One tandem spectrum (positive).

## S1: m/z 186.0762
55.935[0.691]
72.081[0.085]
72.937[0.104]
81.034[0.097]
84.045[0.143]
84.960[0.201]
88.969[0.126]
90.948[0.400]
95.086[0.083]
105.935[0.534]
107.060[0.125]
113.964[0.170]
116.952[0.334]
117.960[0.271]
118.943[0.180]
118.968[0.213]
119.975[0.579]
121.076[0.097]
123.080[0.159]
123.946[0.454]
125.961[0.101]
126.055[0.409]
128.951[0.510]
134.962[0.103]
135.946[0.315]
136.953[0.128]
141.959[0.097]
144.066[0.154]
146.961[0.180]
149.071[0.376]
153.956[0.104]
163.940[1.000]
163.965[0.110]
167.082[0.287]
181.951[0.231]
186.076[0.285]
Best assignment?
Likely inorganic or metal-containing ion. It comes off at 8.5 min.

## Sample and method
Species: Homo sapiens
Mass spectrometer: Q Exactive
Study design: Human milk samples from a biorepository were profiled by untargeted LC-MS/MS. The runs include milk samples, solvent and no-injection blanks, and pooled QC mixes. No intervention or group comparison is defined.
Material: human milk
